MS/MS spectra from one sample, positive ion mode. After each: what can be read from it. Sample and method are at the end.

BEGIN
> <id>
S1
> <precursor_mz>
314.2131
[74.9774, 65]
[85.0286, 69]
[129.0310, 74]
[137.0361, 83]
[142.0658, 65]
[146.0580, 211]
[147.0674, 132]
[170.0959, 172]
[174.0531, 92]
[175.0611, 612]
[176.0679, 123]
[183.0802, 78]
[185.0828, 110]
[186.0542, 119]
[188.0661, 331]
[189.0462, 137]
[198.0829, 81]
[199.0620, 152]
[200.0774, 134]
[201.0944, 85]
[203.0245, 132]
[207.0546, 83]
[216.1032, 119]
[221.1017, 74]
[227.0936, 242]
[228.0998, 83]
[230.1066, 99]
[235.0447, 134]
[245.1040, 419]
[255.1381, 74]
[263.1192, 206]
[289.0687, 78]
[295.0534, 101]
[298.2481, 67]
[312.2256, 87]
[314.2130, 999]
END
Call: Mass differences fit C3H9N to 255.1381. Ion formula probably C20H28NO2+. This scan alone may not settle the call. Elutes at 319 s.

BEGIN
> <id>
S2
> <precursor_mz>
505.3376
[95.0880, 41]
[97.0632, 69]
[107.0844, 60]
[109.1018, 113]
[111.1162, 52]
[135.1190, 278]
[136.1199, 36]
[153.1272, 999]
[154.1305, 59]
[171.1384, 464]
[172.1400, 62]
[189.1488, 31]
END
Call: [M+H]+ of C26H48O9; probably Rha-C10-C10, CCCCCCCC(CC(=O)O)OC(=O)CC(CCCCCCC)OC1OC(C)C(O)C(O)C1O or a near isomer. Likely class: Fatty Acyls. Estimated probability 0.78. Elutes at 319 s.
Chance of each structure for C26H48O9 [M+H]+: Rha-C10-C10, CCCCCCCC(CC(=O)O)OC(=O)CC(CCCCCCC)OC1OC(C)C(O)C(O)C1O: 0.78; something else: 0.22

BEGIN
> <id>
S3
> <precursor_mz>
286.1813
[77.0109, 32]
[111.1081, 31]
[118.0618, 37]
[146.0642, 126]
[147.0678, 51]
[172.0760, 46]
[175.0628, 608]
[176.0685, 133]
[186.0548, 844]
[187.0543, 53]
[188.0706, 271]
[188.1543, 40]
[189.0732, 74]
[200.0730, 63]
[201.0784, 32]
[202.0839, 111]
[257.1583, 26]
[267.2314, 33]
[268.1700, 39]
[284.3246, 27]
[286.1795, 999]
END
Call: Reads as calcium adduct ion (CaC15H29NNa+). Estimated probability 0.79. Elutes at 321 s.

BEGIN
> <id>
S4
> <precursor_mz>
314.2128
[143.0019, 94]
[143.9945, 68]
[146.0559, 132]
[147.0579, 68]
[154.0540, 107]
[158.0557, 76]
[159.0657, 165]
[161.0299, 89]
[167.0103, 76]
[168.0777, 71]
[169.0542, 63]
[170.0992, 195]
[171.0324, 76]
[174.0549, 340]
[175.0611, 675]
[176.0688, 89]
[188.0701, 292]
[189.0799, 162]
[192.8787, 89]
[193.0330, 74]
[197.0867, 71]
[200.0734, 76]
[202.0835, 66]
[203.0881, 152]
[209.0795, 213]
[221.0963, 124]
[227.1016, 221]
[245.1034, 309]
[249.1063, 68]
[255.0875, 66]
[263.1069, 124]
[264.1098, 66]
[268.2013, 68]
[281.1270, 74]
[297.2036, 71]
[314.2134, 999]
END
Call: Ion formula probably C20H28NO2+. Elutes at 321 s.

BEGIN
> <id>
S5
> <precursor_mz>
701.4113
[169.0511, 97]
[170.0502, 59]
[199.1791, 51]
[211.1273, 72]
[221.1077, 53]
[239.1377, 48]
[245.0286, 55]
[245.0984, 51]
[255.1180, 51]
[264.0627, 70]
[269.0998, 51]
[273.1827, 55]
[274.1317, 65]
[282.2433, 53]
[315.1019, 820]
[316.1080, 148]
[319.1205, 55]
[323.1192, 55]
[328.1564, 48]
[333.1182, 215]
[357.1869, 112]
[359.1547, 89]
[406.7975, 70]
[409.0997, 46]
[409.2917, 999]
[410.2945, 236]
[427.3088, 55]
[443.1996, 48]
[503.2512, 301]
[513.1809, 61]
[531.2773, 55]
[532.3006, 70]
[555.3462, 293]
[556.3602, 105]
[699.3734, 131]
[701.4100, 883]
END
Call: Mass differences fit C6H10O4 to 555.3462. [M+Na]+ of C34H62O13; a weak lead is CCCCCCCCCC(CC(=O)O)OC(=O)CC(CCCCCCC)OC1OC(C)C(O)C(O)C1OC1OC(C)C(O)C(O)C1O or something close to it. Estimated probability 0.52. Elutes at 321 s.
Chance of each structure for C34H62O13 [M+Na]+: CCCCCCCCCC(CC(=O)O)OC(=O)CC(CCCCCCC)OC1OC(C)C(O)C(O)C1OC1OC(C)C(O)C(O)C1O: 0.38; something else: 0.62

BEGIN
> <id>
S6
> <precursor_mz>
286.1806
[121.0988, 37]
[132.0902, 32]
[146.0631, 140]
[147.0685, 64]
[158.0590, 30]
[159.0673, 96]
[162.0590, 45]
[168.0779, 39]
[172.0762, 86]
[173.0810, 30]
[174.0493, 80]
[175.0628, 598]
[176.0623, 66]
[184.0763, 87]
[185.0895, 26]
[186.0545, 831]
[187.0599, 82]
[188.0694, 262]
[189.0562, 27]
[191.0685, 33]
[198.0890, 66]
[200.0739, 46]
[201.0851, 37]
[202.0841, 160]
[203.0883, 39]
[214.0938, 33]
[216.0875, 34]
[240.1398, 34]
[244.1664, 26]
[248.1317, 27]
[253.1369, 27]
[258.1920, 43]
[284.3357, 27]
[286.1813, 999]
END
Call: Reads as calcium adduct ion (CaC15H29NNa+). Estimated probability 0.79. Elutes at 323 s.

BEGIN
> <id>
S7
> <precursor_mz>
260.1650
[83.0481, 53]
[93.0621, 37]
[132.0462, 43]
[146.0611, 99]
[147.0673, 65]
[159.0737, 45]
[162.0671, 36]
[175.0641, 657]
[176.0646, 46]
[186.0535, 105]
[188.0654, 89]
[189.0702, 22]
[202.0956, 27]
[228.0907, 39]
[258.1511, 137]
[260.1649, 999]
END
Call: Ion C16H22NO2+, likely [M+H]+ of C16H21NO2; structure open. Estimated probability 0.76. Elutes at 323 s.
Chance of each structure for C16H21NO2 [M+H]+: 2-heptyl-3-hydroxy-4(1H)-Quinolone, CCCCCCCc1nc2ccccc2c(O)c1O: 0.25; something else: 0.75

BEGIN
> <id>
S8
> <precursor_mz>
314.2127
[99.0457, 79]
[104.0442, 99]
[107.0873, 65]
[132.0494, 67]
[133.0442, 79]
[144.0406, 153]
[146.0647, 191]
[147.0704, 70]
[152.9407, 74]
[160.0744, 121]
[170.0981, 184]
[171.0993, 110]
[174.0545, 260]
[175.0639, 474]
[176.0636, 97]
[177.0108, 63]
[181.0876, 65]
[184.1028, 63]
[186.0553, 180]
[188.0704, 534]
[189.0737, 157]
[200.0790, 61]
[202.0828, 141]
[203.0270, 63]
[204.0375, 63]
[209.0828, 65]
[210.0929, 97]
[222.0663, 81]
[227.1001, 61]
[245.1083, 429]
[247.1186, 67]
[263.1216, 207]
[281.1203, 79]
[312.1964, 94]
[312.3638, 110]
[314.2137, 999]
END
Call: Ion formula probably C20H28NO2+. Elutes at 324 s.

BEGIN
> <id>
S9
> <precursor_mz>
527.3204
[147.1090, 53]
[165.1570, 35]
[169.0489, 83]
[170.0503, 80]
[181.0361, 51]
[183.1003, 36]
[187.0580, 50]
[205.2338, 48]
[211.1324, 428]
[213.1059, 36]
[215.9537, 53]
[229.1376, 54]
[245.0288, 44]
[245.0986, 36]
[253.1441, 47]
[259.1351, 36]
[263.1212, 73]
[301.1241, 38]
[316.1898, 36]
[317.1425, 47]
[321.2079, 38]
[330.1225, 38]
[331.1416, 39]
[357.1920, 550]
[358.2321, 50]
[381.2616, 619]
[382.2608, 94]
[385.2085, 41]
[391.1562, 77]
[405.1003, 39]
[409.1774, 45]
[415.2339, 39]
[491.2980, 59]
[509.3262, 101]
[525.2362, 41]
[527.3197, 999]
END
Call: Mass differences fit C6H10O4 to 381.2616. [M+Na]+ of C26H48O9; a weak lead is Rha-C10-C10, CCCCCCCC(CC(=O)O)OC(=O)CC(CCCCCCC)OC1OC(C)C(O)C(O)C1O or something close to it. This scan alone may not settle the call. Estimated probability 0.67. Elutes at 325 s.
Chance of each structure for C26H48O9 [M+Na]+: Rha-C10-C10, CCCCCCCC(CC(=O)O)OC(=O)CC(CCCCCCC)OC1OC(C)C(O)C(O)C1O: 0.67; CCCCCCCCC(OC(=O)CC(CCCCCCC)OC1OC(C)C(O)C(O)C1O)C(=O)O: 0.03; something else: 0.30

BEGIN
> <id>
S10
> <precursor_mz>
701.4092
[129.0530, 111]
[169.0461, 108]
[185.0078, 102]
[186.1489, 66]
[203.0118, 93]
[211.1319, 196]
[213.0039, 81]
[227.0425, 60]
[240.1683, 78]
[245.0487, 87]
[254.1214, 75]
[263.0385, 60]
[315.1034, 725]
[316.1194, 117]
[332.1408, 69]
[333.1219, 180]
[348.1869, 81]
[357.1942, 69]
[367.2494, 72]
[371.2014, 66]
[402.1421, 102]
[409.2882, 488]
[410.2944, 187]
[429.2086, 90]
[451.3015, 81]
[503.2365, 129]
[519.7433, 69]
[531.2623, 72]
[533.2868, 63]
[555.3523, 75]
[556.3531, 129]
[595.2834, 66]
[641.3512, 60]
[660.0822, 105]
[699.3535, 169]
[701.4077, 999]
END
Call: Mass differences fit C6H10O4 to 555.3523. Ion formula probably C34H62NaO13+. Estimated probability 0.58. Elutes at 325 s.
Chance of each structure for C34H62O13 [M+Na]+: CCCCCCCCCC(CC(=O)O)OC(=O)CC(CCCCCCC)OC1OC(C)C(O)C(O)C1OC1OC(C)C(O)C(O)C1O: 0.09; CCCCCCCCC(CC(=O)O)OC(=O)CC(CCCCCCCC)OC1OC(C)C(O)C(O)C1OC1OC(C)C(O)C(O)C1O: 0.05; CCCCCCCC(C)(CC(=O)O)OC(=O)CC(C)(CCCCCCC)OC1OC(C)C(O)C(O)C1OC1OC(C)C(O)C(O)C1O: 0.05; CCCCCCCCCC(CC(=O)OC(CCCCCCC)CC(=O)O)OC1OC(C)C(O)C(O)C1OC1OC(C)C(O)C(O)C1O: 0.04; CCCCCCCC(CC(=O)OCC)OC(=O)CC(CCCCCCC)OC1OC(C)C(O)C(O)C1OC1OC(C)C(O)C(O)C1O (in silico): 0.04; something else: 0.73

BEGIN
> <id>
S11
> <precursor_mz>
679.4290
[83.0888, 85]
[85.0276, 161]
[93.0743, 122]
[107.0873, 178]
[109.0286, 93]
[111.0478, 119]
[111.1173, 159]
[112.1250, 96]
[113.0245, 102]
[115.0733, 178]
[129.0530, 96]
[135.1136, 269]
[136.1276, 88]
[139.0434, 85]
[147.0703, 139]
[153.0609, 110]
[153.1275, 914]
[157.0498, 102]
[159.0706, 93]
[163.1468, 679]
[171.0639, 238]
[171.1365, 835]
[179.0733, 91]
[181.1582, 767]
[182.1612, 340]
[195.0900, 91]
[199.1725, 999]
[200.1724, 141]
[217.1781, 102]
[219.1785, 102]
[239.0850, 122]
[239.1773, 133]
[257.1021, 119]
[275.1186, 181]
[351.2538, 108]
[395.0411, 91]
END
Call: Ion formula probably C34H63O13+. This scan alone may not settle the call. Estimated probability 0.66. Elutes at 326 s.
Chance of each structure for C34H62O13 [M+H]+: CCCCCCCCCC(CC(=O)O)OC(=O)CC(CCCCCCC)OC1OC(C)C(O)C(O)C1OC1OC(C)C(O)C(O)C1O: 0.24; CCCCCCCCCC(CC(=O)OC(CCCCCCC)CC(=O)O)OC1OC(C)C(O)C(O)C1OC1OC(C)C(O)C(O)C1O: 0.13; CCCCCCCCCC(CC(=O)O)OC(=O)CC(CCCCCCC)OC1OC(C)C(O)C(OC2OC(C)C(O)C(O)C2O)C1O: 0.03; something else: 0.60

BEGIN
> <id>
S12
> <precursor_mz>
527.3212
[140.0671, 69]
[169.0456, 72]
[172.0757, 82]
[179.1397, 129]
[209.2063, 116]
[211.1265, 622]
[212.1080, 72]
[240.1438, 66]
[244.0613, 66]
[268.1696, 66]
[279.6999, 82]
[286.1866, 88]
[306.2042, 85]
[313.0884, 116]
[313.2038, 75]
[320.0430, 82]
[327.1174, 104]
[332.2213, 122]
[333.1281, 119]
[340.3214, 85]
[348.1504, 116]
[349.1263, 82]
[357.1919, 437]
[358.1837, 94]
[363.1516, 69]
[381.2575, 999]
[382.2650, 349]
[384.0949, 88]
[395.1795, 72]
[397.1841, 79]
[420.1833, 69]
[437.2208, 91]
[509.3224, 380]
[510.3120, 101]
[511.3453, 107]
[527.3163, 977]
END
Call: Mass differences fit C6H10O4 to 381.2575. [M+Na]+ of C26H48O9; a weak lead is Rha-C10-C10, CCCCCCCC(CC(=O)O)OC(=O)CC(CCCCCCC)OC1OC(C)C(O)C(O)C1O or something close to it. Likely class: Fatty Acyls. This scan alone may not settle the call. Estimated probability 0.68. Elutes at 327 s.
Chance of each structure for C26H48O9 [M+Na]+: Rha-C10-C10, CCCCCCCC(CC(=O)O)OC(=O)CC(CCCCCCC)OC1OC(C)C(O)C(O)C1O: 0.68; CCCCCCCCC(OC(=O)CC(CCCCCCC)OC1OC(C)C(O)C(O)C1O)C(=O)O: 0.03; something else: 0.29

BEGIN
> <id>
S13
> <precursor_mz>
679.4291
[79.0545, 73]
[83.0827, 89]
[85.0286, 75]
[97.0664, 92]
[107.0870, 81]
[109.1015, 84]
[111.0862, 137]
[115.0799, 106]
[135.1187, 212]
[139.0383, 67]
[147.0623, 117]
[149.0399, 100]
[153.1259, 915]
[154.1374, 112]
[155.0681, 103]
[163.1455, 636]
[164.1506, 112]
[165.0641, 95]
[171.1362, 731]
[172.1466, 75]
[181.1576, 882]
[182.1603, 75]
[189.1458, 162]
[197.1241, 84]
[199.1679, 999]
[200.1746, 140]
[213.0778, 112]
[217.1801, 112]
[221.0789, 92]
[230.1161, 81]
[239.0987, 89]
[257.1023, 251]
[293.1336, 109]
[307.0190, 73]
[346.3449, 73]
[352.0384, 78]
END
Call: [M+H]+ of C34H62O13; a weak lead is CCCCCCCCCC(CC(=O)OC(CCCCCCC)CC(=O)O)OC1OC(C)C(O)C(O)C1OC1OC(C)C(O)C(O)C1O or something close to it. This scan alone may not settle the call. Estimated probability 0.51. Elutes at 327 s.
Chance of each structure for C34H62O13 [M+H]+: CCCCCCCCCC(CC(=O)OC(CCCCCCC)CC(=O)O)OC1OC(C)C(O)C(O)C1OC1OC(C)C(O)C(O)C1O: 0.16; CCCCCCCCCC(CC(=O)O)OC(=O)CC(CCCCCCC)OC1OC(C)C(O)C(O)C1OC1OC(C)C(O)C(O)C1O: 0.12; something else: 0.72

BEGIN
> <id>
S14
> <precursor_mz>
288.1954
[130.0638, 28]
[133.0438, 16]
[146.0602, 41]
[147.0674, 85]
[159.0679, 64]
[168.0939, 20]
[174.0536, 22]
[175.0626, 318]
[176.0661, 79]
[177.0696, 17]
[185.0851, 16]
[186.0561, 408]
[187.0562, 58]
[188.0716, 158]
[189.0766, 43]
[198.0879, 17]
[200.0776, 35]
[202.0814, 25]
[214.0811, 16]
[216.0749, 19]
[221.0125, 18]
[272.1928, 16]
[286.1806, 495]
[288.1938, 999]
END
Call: Composition C18H26NO2+; not identified further. Elutes at 329 s.

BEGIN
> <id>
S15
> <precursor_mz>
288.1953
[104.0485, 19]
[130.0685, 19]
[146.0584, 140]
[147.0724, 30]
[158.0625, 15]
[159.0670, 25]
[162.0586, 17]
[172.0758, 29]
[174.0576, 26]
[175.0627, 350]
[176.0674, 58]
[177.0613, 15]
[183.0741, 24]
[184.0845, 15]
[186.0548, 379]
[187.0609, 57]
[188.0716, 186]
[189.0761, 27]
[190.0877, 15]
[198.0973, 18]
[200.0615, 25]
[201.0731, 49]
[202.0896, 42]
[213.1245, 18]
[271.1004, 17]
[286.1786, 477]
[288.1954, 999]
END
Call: Composition C18H26NO2+; not identified further. Elutes at 331 s.

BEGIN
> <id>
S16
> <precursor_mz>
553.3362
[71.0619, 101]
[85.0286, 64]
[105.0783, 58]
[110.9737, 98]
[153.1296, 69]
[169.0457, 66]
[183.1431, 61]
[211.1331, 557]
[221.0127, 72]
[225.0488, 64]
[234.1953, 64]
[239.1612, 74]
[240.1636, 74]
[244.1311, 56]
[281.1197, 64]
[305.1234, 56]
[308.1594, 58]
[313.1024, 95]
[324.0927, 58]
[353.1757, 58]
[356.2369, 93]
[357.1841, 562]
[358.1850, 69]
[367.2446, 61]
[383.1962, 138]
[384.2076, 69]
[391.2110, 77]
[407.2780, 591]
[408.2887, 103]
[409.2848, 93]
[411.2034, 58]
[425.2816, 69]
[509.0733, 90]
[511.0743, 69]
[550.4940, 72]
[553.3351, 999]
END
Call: Mass differences fit C6H10O4 to 407.2780. Ion C28H50NaO9+, likely [M+Na]+ of C28H50O9; structure open. This scan alone may not settle the call. Estimated probability 0.92. Elutes at 331 s.
Chance of each structure for C28H50O9 [M+Na]+: CCCCCCC=CCC(CC(=O)OC(CCCCCCC)CC(=O)O)OC1OC(C)C(O)C(O)C1O: 0.18; CCCCCCCC=CC(CC(=O)O)OC(=O)CC(CCCCCCC)OC1OC(C)C(O)C(O)C1O (in silico): 0.06; something else: 0.76

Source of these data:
Source: Pseudomonas aeruginosa
MS platform: microTOF LC
Preparation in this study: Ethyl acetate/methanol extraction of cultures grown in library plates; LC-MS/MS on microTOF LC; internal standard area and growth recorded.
Extract: ethyl acetate/methanol
Strain: PA14
Genotype: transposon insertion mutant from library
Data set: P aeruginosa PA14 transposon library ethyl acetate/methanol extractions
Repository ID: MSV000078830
